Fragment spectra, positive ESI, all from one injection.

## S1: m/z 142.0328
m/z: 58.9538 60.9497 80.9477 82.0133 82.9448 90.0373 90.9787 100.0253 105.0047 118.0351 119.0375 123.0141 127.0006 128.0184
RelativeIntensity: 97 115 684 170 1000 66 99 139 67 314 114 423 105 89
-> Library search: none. No confident formula. Neutral losses: C2H4O2 to 82.0133. RT 1.1 min.

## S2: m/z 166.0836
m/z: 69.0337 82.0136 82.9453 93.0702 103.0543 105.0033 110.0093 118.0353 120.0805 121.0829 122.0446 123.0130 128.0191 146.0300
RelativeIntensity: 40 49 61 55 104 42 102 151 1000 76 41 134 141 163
ion: [C4H5O+ (loss of C5H7NO)] - - [C7H9+ (loss of C2H3NO2)] [C8H7+ (loss of CH5NO2)] - - - [C8H10N+ (loss of CH2O2)] - - - - -
-> Ion C9H12NO2+, likely [M+H]+ of C9H11NO2; structure open. Confidence 0.88. RT 1.3 min.

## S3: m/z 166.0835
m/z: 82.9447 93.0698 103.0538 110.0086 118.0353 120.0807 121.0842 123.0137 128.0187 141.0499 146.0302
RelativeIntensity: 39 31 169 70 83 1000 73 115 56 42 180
ion: - - [C8H7+ (loss of CH5NO2)] - - [C8H10N+ (loss of CH2O2)] - - - - -
-> Ion C9H12NO2+, likely [M+H]+ of C9H11NO2; structure open. Confidence 0.89. RT 1.4 min.

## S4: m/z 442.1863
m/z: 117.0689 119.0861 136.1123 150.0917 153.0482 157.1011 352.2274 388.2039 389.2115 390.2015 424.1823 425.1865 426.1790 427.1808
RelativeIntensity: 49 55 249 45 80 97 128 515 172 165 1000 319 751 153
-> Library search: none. No confident formula. Small ions: 157.1011 C12H13+, 136.1123 C9H14N+, 119.0861 C9H11+. RT 6.6 min.

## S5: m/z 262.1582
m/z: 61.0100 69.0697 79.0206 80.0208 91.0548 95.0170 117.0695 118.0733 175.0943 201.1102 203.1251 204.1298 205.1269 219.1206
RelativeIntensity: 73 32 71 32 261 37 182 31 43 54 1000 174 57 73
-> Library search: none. No confident formula. Small ions: 117.0695 C9H9+, 91.0548 C7H7+. RT 7.0 min.

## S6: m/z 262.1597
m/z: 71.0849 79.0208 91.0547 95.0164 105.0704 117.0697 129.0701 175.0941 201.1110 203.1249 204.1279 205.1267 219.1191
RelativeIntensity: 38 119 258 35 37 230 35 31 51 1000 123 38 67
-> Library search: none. No confident formula. Small ions: 117.0697 C9H9+, 91.0547 C7H7+. RT 7.0 min.

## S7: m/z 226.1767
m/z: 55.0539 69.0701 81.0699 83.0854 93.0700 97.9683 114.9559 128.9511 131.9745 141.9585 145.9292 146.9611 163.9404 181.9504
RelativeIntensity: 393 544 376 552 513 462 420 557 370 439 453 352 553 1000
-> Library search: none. No confident formula. RT 7.2 min.

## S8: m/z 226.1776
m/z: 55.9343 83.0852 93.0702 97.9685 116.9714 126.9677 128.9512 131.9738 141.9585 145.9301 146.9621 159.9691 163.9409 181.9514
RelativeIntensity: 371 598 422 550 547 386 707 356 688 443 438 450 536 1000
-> Best ion formula, uncertain: C13H24NO2+. Another ion of the same compound would help confirm this. Much of the strong signal is not assigned to this ion. RT 7.3 min.

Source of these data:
Organism: Taonia atomaria
MS platform: LCMS q-Tof
Preparation in this study: Fronds dipped 5 s in methanol; UHPLC (Kinetex phenylhexyl) with Bruker QToF Impact II, positive ESI; XCMS processing.
Study design: Surface metabolome of the brown alga Taonia atomaria was monitored monthly from February to July 2017 at five Mediterranean sites with different trace metal contamination. The study relates surface metabolite profiles to season, site, and environmental parameters such as temperature and copper.
Run details: material: algal surface extract; extract: methanol, 5 s dip
Study: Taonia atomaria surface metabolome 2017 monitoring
Keywords: Seaweed, Taonia atomaria, Surface metabolome, Epibiosis, LCMS
Accession: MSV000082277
